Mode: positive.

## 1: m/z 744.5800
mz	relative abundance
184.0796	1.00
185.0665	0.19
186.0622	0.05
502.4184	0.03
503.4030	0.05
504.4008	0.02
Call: Tentative composition C42H81NO7P+. What was isolated is the M+2 isotope of that ion. tR 1201 s.

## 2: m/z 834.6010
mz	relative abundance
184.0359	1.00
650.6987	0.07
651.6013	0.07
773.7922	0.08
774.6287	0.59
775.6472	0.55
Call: Tentative composition C48H85NO8P+. tR 1203 s.

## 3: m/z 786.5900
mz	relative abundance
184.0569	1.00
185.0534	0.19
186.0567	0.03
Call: Tentative composition C44H83NO8P+. What was isolated is the M+2 isotope of that ion. tR 1206 s.

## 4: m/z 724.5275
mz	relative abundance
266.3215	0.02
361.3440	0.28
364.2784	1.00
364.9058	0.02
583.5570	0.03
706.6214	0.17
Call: Tentative composition C41H75NO7P+. A better scan would help confirm this. tR 1215 s.

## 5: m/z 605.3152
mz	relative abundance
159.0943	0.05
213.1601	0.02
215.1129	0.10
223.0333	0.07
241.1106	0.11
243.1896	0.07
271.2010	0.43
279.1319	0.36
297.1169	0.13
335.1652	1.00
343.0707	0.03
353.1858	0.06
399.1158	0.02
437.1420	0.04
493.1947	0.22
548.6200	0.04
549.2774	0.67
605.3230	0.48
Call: The ion is C33H51O6P2+. A better scan would help confirm this. tR 1227 s.

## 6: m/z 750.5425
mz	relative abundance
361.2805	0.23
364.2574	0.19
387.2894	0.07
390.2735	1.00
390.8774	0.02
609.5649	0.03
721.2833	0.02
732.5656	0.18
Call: The ion is C43H77NO7P+. A better scan would help confirm this. tR 1228 s.

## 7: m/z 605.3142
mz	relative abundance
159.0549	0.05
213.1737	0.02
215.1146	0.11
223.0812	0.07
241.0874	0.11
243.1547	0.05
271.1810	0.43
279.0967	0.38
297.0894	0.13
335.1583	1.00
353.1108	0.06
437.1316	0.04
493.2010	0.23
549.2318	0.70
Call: The ion is C33H51O6P2+. A better scan would help confirm this. tR 1238 s.

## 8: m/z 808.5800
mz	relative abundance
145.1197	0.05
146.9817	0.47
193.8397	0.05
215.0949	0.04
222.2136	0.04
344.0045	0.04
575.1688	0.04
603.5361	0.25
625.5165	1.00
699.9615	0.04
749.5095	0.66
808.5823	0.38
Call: Tentative composition C44H84NNaO8P+. Likely class: Glycerophospholipids. (p = 0.64). tR 1257 s.
Annotated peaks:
146.9817 = C2H5NaO4P+
603.5361 = C39H71O4+
749.5095 = C41H75NaO8P+
808.5823 = C44H84NNaO8P+ (precursor)

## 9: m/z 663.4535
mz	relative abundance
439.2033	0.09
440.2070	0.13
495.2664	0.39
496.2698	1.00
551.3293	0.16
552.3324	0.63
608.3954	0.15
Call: Likely Tris(2,4-di-tert-butylphenyl)phosphate, CC(C)(C)c1ccc(OP(=O)(Oc2ccc(C(C)(C)C)cc2C(C)(C)C)Oc2ccc(C(C)(C)C)cc2C(C)(C)C)c(C(C)(C)C)c1 (C42H63O4P, [M+H]+). tR 1274 s.

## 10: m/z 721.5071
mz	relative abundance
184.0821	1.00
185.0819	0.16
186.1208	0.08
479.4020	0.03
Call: Tentative composition C38H73O12+. A better scan would help confirm this. Some main peaks are unassigned, so the spectrum may be mixed. tR 1282 s.

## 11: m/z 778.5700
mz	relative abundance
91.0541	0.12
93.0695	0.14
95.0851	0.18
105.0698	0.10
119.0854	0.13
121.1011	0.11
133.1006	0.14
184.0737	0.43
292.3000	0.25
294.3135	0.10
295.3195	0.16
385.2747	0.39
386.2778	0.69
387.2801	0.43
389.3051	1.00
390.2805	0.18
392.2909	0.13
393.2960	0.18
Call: Tentative composition C45H81NO7P+. A better scan would help confirm this. (p = 0.82). tR 1301 s.
Annotated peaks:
91.0541 = C7H7+
93.0695 = C7H9+
95.0851 = C7H11+
105.0698 = C8H9+
119.0854 = C9H11+
121.1011 = C9H13+
133.1006 = C10H13+
184.0737 = C5H15NO4P+
292.3000 = C20H38N+
385.2747 = C25H37O3+
389.3051 = C25H41O3+
390.2805 = C27H36NO+
392.2909 = C24H40O4+•

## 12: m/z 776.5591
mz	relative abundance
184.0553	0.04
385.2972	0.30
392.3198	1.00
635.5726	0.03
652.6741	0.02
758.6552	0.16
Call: Tentatively the lipid PE 40:5 (C45H80NO8P, [M+H-H2O]+). (p = 0.61). tR 1303 s.
Annotated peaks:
385.2972 = C25H39NO2+•

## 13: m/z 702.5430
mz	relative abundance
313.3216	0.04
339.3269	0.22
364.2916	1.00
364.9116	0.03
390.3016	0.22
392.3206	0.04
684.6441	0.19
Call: Tentative composition C39H77NO7P+. A better scan would help confirm this. tR 1310 s.

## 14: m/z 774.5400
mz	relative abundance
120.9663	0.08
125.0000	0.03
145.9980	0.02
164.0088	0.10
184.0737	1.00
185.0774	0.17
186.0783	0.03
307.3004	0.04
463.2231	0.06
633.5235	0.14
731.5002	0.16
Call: Tentative composition C45H77NO7P+. A better scan would help confirm this. (p = 0.64). tR 1318 s.
Annotated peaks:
184.0737 = C5H15NO4P+
307.3004 = C21H39O+
463.2231 = C25H36O6P+
731.5002 = C43H72O7P+

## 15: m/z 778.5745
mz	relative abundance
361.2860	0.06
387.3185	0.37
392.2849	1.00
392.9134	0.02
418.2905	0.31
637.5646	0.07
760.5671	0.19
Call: The ion is C45H81NO7P+. A better scan would help confirm this. (p = 0.92). tR 1320 s.
Annotated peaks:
361.2860 = C20H42O3P+
760.5671 = C45H79NO6P+

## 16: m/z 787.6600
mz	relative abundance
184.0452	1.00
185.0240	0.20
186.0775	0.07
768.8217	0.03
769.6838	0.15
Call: Tentative composition C45H90N2O6P+. What was isolated is the M+2 isotope of that ion. tR 1336 s.

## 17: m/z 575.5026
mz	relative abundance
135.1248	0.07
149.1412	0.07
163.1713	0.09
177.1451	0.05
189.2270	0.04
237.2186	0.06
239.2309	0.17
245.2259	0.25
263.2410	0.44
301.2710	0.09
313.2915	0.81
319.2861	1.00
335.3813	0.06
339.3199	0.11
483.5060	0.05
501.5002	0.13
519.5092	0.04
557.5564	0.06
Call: Tentative composition C37H67O4+. tR 1347 s.

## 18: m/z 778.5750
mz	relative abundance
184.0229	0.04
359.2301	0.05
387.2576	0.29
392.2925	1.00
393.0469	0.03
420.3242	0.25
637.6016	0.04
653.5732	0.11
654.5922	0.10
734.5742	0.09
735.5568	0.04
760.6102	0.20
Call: Tentative composition C45H81NO7P+. (p = 0.74). tR 1349 s.
Annotated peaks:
387.2576 = C27H33NO+•
392.2925 = C20H43NO4P+
420.3242 = C22H47NO4P+

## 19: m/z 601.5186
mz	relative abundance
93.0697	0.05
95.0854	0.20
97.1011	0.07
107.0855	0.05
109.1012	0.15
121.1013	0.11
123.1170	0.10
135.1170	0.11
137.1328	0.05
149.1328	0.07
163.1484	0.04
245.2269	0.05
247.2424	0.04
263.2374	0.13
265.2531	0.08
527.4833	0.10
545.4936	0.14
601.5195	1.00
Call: Tentative composition C39H69O4+. (p = 0.85). tR 1352 s.
Annotated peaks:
93.0697 = C7H9+
95.0854 = C7H11+
97.1011 = C7H13+
107.0855 = C8H11+
109.1012 = C8H13+
121.1013 = C9H13+
123.1170 = C9H15+
135.1170 = C10H15+
137.1328 = C10H17+
149.1328 = C11H17+
163.1484 = C12H19+
245.2269 = C18H29+
247.2424 = C18H31+
263.2374 = C18H31O+
265.2531 = C18H33O+
527.4833 = C36H63O2+
545.4936 = C36H65O3+
601.5195 = C39H69O4+ (precursor)

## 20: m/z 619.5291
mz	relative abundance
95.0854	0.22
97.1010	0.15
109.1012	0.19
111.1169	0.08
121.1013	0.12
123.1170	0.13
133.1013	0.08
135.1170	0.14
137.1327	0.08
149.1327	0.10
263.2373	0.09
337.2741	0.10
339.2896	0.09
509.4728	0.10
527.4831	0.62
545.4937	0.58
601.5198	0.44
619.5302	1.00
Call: Likely formula C39H70O5 ([M+H]+, ion C39H71O5+). (p = 0.85). tR 1355 s.
Annotated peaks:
95.0854 = C7H11+
97.1010 = C7H13+
109.1012 = C8H13+
111.1169 = C8H15+
121.1013 = C9H13+
123.1170 = C9H15+
133.1013 = C10H13+
135.1170 = C10H15+
137.1327 = C10H17+
149.1327 = C11H17+
263.2373 = C18H31O+
337.2741 = C21H37O3+
339.2896 = C21H39O3+
509.4728 = C36H61O+
527.4831 = C36H63O2+
545.4937 = C36H65O3+
601.5198 = C39H69O4+
619.5302 = C39H71O5+ (precursor)

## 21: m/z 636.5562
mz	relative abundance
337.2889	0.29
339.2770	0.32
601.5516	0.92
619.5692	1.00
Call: Tentative composition C39H74NO5+. A better scan would help confirm this. Some main peaks are unassigned, so the spectrum may be mixed. tR 1359 s.

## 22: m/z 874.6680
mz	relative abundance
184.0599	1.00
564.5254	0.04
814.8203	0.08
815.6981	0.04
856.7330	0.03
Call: Likely formula C52H92NO7P ([M+H]+, ion C52H93NO7P+). Likely class: Glycerophospholipids. A better scan would help confirm this. (p = 0.92). tR 1362 s.
Annotated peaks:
184.0599 = C8H10NO4+

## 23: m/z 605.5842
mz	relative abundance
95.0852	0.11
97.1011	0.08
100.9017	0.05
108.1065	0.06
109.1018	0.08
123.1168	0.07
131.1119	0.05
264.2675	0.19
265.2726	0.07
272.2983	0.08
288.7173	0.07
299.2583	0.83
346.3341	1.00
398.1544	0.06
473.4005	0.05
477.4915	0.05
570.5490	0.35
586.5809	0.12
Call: Likely inorganic or metal-containing ion. A better scan would help confirm this. (p = 0.78). tR 1364 s.

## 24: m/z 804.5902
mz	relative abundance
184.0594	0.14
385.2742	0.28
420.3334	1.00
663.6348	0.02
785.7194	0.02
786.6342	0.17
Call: The ion is C47H83NO7P+. A better scan would help confirm this. tR 1371 s.

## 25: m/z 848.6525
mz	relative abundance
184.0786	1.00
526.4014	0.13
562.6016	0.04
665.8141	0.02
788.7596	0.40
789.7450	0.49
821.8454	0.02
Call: Tentative composition C50H91NO7P+. Some main peaks are unassigned, so the spectrum may be mixed. tR 1373 s.

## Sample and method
Organism or sample type: Homo sapiens
MS platform: LTQ Velos ETD
Sample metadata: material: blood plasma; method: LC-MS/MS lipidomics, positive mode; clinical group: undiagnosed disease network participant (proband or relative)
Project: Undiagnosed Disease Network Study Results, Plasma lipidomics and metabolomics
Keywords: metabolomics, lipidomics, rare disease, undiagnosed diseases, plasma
